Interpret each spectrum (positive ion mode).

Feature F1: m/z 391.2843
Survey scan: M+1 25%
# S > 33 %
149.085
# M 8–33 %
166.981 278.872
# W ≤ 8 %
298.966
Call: Best ion formula, uncertain: C24H39O4+. This scan alone may not settle the call. Some main peaks are unassigned, so the spectrum may be mixed. Retention 11.5 min. CE 35.

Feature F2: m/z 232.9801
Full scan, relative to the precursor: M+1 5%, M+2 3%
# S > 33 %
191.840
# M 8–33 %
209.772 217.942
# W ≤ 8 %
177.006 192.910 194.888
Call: Reads as inorganic or metal-containing ion. This scan alone may not settle the call. (p = 0.78). Retention 11.4 min. CE 35.

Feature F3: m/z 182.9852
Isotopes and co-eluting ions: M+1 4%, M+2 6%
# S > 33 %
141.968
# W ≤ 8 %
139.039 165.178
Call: Reads as inorganic or metal-containing ion. (p = 0.65). Retention 11.5 min. CE 35.

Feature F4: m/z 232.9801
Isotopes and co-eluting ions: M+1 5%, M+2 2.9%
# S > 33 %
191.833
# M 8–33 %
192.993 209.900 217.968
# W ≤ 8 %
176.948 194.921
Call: Reads as inorganic or metal-containing ion. (p = 0.65). Retention 11.5 min. CE 35.

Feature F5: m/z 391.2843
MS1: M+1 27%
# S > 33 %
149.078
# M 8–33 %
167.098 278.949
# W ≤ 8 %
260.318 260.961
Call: Best ion formula, uncertain: C24H39O4+. This scan alone may not settle the call. Some main peaks are unassigned, so the spectrum may be mixed. Retention 11.5 min. CE 35.

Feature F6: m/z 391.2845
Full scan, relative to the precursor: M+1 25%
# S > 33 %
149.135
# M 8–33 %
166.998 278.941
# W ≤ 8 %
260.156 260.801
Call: Best ion formula, uncertain: C24H39O4+. This scan alone may not settle the call. Some main peaks are unassigned, so the spectrum may be mixed. Retention 11.7 min. CE 35.

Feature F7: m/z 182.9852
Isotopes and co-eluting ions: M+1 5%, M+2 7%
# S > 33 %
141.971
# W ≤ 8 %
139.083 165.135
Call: Reads as inorganic or metal-containing ion. (p = 0.65). Retention 11.5 min. CE 35.

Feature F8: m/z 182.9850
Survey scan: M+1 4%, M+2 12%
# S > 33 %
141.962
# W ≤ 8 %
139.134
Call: Reads as inorganic or metal-containing ion. This scan alone may not settle the call. (p = 0.78). Retention 11.8 min. CE 35.

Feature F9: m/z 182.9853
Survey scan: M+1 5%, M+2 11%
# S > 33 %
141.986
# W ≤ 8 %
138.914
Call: Reads as inorganic or metal-containing ion. This scan alone may not settle the call. (p = 0.78). Retention 11.4 min. CE 35.

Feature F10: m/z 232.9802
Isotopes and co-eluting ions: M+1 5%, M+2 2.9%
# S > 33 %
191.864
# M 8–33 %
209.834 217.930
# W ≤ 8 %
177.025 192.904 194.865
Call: Reads as inorganic or metal-containing ion. This scan alone may not settle the call. (p = 0.78). Retention 11.4 min. CE 35.

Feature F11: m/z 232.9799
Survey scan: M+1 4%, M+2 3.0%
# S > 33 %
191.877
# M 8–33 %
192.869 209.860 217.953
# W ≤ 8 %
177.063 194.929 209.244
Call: Reads as inorganic or metal-containing ion. This scan alone may not settle the call. (p = 0.78). Retention 11.7 min. CE 35.

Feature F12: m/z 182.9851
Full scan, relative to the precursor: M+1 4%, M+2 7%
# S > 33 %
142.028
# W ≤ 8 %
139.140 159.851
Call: Reads as inorganic or metal-containing ion. This scan alone may not settle the call. (p = 0.78). Retention 11.7 min. CE 35.

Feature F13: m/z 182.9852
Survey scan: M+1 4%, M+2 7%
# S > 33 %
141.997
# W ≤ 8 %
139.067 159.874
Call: Reads as inorganic or metal-containing ion. This scan alone may not settle the call. (p = 0.78). Retention 11.7 min. CE 35.

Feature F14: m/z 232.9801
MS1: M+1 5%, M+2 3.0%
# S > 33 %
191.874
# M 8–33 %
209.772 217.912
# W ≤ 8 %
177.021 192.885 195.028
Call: Reads as inorganic or metal-containing ion. (p = 0.65). Retention 11.8 min. CE 35.

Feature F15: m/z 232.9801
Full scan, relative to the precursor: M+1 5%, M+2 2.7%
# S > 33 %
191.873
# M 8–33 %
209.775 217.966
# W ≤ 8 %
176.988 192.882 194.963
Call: Reads as inorganic or metal-containing ion. This scan alone may not settle the call. (p = 0.78). Retention 11.6 min. CE 35.

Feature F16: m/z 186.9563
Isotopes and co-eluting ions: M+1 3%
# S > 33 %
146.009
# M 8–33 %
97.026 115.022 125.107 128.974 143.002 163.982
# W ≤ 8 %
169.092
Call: Reads as inorganic or metal-containing ion. This scan alone may not settle the call. (p = 0.78). Retention 11.6 min. CE 35.

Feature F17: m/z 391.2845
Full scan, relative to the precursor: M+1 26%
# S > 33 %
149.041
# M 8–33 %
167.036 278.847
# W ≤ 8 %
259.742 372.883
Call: Best ion formula, uncertain: C24H39O4+. This scan alone may not settle the call. Some main peaks are unassigned, so the spectrum may be mixed. Retention 11.4 min. CE 35.

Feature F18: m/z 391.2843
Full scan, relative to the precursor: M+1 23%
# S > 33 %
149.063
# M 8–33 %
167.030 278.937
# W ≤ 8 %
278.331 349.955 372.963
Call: Best ion formula, uncertain: C24H39O4+. This scan alone may not settle the call. Some main peaks are unassigned, so the spectrum may be mixed. Retention 11.4 min. CE 35.

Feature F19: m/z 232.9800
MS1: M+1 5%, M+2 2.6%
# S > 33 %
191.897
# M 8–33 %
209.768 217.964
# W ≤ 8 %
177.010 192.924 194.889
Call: Reads as inorganic or metal-containing ion. This scan alone may not settle the call. (p = 0.78). Retention 11.5 min. CE 35.

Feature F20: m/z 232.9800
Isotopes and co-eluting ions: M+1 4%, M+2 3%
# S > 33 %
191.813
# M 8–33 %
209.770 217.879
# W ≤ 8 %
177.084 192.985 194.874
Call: Reads as inorganic or metal-containing ion. (p = 0.65). Retention 11.6 min. CE 35.

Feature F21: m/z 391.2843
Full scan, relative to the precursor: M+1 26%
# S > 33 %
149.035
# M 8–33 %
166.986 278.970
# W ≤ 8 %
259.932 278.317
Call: Best ion formula, uncertain: C24H39O4+. This scan alone may not settle the call. Some main peaks are unassigned, so the spectrum may be mixed. Retention 11.3 min. CE 35.

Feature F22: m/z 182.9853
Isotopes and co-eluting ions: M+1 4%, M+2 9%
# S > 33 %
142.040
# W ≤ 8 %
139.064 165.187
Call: Reads as inorganic or metal-containing ion. This scan alone may not settle the call. (p = 0.78). Retention 11.4 min. CE 35.

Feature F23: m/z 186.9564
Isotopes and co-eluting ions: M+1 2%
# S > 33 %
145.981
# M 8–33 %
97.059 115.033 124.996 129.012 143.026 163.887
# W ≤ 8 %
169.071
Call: Reads as inorganic or metal-containing ion. This scan alone may not settle the call. (p = 0.78). Retention 11.7 min. CE 35.

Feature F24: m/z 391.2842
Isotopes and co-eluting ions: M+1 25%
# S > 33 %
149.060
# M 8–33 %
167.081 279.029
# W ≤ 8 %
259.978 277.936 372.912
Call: Best ion formula, uncertain: C24H39O4+. This scan alone may not settle the call. (p = 0.73). Retention 11.6 min. CE 35.

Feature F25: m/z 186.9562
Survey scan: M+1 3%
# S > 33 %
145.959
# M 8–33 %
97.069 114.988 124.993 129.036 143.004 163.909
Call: Reads as inorganic or metal-containing ion. This scan alone may not settle the call. (p = 0.78). Retention 11.7 min. CE 35.

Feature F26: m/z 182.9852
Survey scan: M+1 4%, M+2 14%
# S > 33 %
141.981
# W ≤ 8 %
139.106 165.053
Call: Reads as inorganic or metal-containing ion. This scan alone may not settle the call. (p = 0.78). Retention 11.4 min. CE 35.

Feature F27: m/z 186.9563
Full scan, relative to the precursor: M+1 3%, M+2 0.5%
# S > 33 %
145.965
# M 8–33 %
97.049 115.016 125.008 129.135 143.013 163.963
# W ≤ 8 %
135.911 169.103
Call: Reads as inorganic or metal-containing ion. This scan alone may not settle the call. (p = 0.78). Retention 11.7 min. CE 35.

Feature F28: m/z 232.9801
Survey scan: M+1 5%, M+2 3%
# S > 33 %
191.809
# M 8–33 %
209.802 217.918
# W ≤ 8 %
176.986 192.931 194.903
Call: Reads as inorganic or metal-containing ion. This scan alone may not settle the call. (p = 0.78). Retention 11.7 min. CE 35.

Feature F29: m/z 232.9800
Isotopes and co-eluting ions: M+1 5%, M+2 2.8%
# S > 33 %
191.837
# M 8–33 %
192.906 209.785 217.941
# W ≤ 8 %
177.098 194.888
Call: Reads as inorganic or metal-containing ion. This scan alone may not settle the call. (p = 0.78). Retention 11.6 min. CE 35.

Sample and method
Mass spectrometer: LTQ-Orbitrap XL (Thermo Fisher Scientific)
This injection: blank or medium control
Title: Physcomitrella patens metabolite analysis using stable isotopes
